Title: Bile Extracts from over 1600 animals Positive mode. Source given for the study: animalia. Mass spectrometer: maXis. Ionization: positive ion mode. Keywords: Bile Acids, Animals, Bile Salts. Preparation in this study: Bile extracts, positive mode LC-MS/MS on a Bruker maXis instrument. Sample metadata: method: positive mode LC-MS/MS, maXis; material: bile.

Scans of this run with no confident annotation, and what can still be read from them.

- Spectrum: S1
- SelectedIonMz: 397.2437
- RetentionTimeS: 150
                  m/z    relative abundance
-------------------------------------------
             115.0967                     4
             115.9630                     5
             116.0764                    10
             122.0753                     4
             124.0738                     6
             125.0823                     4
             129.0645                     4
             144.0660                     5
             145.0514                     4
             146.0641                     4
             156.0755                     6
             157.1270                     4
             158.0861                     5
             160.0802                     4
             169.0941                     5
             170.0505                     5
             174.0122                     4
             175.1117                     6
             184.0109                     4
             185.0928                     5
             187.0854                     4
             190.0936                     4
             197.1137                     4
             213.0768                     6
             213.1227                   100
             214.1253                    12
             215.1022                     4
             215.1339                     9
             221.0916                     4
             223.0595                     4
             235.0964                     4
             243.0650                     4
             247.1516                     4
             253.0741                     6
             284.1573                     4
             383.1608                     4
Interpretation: Tentative composition C19H33N4O5+. This ion alone may not settle the call. Confidence 0.51.
Peaks:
144.0660 C6H10NO3+
156.0755 C6H10N3O2+
175.1117 C12H15O+
185.0928 C8H13N2O3+
187.0854 C11H11N2O+
213.1227 C10H17N2O3+ loss of C9H16N2O2
215.1022 C9H15N2O4+ loss of C10H18N2O
221.0916 C11H13N2O3+ loss of C8H20N2O2
223.0595 C11H11O5+ loss of C8H22N4

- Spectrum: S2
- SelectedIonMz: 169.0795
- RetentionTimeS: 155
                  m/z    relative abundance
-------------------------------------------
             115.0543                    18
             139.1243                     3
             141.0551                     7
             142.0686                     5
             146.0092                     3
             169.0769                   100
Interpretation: Precursor loses HCN to 142.0686.

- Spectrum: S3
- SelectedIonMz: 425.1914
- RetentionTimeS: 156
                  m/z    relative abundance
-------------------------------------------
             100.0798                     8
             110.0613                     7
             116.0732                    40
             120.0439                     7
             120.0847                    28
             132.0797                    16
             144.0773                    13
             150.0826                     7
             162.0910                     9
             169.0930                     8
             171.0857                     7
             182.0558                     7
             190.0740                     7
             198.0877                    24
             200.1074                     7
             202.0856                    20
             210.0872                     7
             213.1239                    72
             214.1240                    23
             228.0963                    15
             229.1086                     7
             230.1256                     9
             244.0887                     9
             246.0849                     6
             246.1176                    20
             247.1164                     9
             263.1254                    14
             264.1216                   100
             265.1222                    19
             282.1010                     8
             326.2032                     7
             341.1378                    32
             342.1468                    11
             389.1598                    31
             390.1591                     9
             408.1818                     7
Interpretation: Likely formula C20H28N2O8 ([M+H]+, ion C20H29N2O8+). Likely class: Carboxylic acids and derivatives. This scan alone may not settle the call. Confidence 0.91.
Candidates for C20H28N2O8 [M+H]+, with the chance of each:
O=C(CNC(Cc1ccccc1)C(=O)N1CCCC1C(=O)O)C(O)C(O)C(O)CO (in silico), p=0.17
O=C(O)C1CCCN1C(=O)C(Cc1ccccc1)NCC1(O)OC(CO)C(O)C1O (in silico), p=0.04
none of these, p=0.79
Peaks:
110.0613 C6H8NO+
120.0439 C7H6NO+
132.0797 C9H10N+
162.0910 C10H12NO+
200.1074 C13H14NO+
202.0856 C12H12NO2+
213.1239 C10H17N2O3+
214.1240 C14H16NO+
229.1086 C11H17O5+ loss of C9H12N2O3
247.1164 C11H19O6+ loss of C9H10N2O2
264.1216 C14H18NO4+ loss of C6H11NO4

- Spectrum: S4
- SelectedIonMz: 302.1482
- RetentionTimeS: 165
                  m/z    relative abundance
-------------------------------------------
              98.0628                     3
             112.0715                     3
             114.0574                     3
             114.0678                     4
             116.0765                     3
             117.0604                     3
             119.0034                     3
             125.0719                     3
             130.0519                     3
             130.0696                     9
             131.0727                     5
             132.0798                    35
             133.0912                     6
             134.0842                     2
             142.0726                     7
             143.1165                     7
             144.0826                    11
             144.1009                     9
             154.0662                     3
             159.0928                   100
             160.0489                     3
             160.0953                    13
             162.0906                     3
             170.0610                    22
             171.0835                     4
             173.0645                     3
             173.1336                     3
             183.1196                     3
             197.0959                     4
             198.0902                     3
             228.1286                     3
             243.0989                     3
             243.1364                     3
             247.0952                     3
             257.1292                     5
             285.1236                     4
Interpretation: Likely trp-pro, NC(Cc1c[nH]c2ccccc12)C(=O)N1CCCC1C(=O)O or a close isomer (C16H19N3O3, [M+H]+). Confidence 0.79.
Candidates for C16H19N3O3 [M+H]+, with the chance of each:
trp-pro, NC(Cc1c[nH]c2ccccc12)C(=O)N1CCCC1C(=O)O, p=0.79
none of these, p=0.21
Peaks:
132.0798 C9H10N+ loss of C7H10N2O3
143.1165 C7H15N2O+ loss of C9H5NO2
144.1009 C7H14NO2+ loss of C9H6N2O
159.0928 C10H11N2+ loss of C6H9NO3
170.0610 C11H8NO+ loss of C5H12N2O2
257.1292 C15H17N2O2+ loss of CH3NO

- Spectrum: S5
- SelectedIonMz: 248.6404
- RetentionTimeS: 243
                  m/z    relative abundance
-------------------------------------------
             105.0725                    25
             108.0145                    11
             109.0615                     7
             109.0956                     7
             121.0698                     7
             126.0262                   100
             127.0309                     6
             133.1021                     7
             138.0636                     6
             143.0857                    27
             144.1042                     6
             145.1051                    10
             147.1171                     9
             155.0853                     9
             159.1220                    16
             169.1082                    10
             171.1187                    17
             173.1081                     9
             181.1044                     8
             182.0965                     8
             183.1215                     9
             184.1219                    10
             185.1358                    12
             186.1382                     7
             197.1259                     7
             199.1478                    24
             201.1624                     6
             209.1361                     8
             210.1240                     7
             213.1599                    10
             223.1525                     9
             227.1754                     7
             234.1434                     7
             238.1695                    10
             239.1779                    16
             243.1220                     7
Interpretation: No annotation.

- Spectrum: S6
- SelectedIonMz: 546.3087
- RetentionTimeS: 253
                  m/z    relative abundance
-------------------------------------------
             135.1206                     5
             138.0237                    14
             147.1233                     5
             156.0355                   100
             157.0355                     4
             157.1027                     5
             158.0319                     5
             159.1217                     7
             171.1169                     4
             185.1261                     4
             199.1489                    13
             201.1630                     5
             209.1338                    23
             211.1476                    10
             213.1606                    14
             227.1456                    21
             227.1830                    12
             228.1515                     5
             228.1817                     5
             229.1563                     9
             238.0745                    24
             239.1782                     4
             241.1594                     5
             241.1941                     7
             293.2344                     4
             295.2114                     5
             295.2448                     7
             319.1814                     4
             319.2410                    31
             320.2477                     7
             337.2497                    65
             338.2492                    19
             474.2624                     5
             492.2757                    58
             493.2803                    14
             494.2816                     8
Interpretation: Likely formula C27H47NO8S ([M+H]+, ion C27H48NO8S+). Confidence 0.97.
Candidates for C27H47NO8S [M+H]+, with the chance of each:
CC(CCC(=O)NC(CO)CS(=O)(=O)O)C1CCC2C3C(O)CC4CC(O)CCC4(C)C3CC(O)C12C, p=0.45
CC(CCC(=O)NCC(O)CS(=O)(=O)O)C1CCC2C3C(O)CC4CC(O)CCC4(C)C3CC(O)C12C (in silico), p=0.06
none of these, p=0.49
Peaks:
157.1027 C12H13+
159.1217 C9H19S+
199.1489 C15H19+
201.1630 C15H21+
211.1476 C16H19+
227.1456 C13H23OS+
227.1830 C14H27S+
229.1563 C16H21O+
238.0745 C8H16NO5S+
241.1594 C17H21O+
241.1941 C18H25+
319.2410 C24H31+
337.2497 C24H33O+
338.2492 C20H36NOS+
492.2757 C27H42NO5S+ loss of 3 H2O

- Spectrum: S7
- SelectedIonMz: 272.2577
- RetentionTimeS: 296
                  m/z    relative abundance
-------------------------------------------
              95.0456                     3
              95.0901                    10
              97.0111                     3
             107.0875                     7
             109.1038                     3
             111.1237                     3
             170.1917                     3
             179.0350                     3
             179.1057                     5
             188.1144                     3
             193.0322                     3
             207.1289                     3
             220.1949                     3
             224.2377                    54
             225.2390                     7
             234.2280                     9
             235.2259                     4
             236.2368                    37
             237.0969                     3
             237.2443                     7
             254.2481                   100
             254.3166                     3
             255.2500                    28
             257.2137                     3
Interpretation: Likely formula C16H33NO2 ([M+H]+, ion C16H34NO2+). This scan alone may not settle the call. Confidence 0.71.
Peaks:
224.2377 C15H30N+ loss of CH4O2
236.2368 C16H30N+ loss of 2 H2O
254.2481 C16H32NO+ loss of H2O

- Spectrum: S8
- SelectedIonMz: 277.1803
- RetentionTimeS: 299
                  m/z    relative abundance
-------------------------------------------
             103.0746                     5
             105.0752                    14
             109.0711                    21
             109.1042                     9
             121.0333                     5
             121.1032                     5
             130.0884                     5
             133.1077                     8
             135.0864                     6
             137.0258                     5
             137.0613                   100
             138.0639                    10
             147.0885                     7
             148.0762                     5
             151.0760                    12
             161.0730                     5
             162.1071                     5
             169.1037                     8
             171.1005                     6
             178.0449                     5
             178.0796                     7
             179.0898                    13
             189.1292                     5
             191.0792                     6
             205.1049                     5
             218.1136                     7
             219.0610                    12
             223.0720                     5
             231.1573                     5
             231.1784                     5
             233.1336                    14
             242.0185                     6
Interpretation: Tentative composition C17H25O3+. Confidence 0.66.
Candidates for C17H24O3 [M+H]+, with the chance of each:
shogaol, CCCCCC=CC(=O)CCc1ccc(O)c(OC)c1, p=0.22
none of these, p=0.78
Peaks:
103.0746 C5H11O2+ loss of C12H14O
137.0613 C8H9O2+ loss of C9H16O
151.0760 C9H11O2+ loss of C8H14O
171.1005 C9H15O3+ loss of C8H10
189.1292 C13H17O+ loss of C4H8O2

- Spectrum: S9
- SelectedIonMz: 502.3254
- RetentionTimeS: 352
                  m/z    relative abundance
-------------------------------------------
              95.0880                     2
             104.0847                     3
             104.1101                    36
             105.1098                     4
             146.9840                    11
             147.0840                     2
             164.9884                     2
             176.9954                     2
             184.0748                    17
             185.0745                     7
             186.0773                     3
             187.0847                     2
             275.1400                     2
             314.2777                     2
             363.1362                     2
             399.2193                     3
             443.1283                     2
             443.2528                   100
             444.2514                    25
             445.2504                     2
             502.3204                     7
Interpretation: Likely formula C24H50NO6P ([M+Na]+, ion C24H50NNaO6P+). Likely class: Glycerophospholipids. Confidence 0.93.
Peaks:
146.9840 C4H4O4P+
443.2528 C21H41NaO6P+ loss of C3H9N
444.2514 C20H40NNaO6P+ loss of C4H10

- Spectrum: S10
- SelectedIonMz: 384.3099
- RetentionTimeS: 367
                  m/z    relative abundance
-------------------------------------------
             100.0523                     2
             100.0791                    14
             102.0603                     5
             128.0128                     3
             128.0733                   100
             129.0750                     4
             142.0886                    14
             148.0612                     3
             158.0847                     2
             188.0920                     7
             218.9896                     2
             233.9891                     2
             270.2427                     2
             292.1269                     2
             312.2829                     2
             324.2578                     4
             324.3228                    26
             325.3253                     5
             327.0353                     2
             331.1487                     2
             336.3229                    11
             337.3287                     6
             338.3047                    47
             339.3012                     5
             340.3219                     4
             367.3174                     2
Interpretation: Tentative composition C22H42NO4+. Much of the strong signal is not assigned to this ion.

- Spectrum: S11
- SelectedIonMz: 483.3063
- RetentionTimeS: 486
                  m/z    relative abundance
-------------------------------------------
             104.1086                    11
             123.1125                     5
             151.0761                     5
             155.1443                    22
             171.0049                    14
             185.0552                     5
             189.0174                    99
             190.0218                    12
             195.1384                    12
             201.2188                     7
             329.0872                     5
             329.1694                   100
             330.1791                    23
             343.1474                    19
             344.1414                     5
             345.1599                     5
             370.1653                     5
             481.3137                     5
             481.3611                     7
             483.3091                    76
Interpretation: Fragments with one fitting formula: 155.1443 C10H19O+, 104.1086 C5H14NO+.

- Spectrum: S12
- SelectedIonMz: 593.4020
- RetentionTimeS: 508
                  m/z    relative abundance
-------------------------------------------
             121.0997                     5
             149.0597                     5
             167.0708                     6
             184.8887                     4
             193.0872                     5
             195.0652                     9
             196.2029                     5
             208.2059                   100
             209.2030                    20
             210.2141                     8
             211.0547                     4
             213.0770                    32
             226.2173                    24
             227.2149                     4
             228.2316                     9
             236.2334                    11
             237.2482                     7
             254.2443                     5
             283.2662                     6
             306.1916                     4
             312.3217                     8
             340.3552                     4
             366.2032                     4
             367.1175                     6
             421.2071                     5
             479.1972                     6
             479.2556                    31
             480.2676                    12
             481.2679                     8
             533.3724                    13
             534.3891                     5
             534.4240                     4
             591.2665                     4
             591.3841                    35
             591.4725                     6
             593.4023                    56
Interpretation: The ion is C32H58NaO8+. This scan alone may not settle the call. Much of the strong signal is not assigned to this ion.

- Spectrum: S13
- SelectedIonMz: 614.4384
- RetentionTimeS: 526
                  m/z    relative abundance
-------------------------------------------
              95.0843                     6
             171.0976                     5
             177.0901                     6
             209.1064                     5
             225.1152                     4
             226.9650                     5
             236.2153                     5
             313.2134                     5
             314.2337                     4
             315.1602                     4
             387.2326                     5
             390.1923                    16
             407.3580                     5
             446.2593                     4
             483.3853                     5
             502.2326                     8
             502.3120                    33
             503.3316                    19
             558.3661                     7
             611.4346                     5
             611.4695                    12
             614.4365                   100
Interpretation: Tentative composition C35H61NNaO6+. This ion alone may not settle the call. Confidence 0.51.
Peaks:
171.0976 C7H16NaO3+
314.2337 C17H32NO4+
315.1602 C19H23O4+
390.1923 C19H29NNaO6+
502.3120 C27H45NNaO6+ loss of C8H16
614.4365 C35H61NNaO6+ precursor

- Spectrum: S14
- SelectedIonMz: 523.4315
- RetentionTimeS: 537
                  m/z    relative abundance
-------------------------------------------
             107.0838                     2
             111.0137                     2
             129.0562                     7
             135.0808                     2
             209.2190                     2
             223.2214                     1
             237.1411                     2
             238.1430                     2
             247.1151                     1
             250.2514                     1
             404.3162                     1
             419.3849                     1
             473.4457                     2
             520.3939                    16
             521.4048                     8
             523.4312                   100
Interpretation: Tentative composition C32H59O5+. This ion alone may not settle the call.

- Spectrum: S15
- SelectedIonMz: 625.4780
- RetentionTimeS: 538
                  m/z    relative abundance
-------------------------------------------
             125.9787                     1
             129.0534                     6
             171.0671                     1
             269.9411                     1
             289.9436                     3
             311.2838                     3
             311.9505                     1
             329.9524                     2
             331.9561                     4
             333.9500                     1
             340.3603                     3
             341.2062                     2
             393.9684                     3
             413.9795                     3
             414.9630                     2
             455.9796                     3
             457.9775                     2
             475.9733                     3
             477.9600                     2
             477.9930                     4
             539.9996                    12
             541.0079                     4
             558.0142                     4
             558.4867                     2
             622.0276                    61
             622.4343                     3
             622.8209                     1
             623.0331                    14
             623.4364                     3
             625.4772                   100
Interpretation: Tentative composition C38H66NaO5+. This ion alone may not settle the call.

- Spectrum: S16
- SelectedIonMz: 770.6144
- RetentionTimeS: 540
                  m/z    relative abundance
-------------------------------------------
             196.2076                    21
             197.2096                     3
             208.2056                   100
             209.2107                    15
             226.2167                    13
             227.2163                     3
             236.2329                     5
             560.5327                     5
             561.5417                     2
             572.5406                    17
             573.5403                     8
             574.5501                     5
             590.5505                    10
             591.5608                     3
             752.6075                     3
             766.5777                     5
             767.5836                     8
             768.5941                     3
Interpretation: Likely the lipid HexCer 38:2;O3 (C44H83NO9, [M+H]+). Confidence 0.76.
Peaks:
196.2076 C13H26N+
208.2056 C14H26N+
226.2167 C14H28NO+
572.5406 C38H70NO2+ loss of C6H14O7
574.5501 C38H72NO2+ loss of C6H12O7
590.5505 C38H72NO3+ loss of C6H12O6
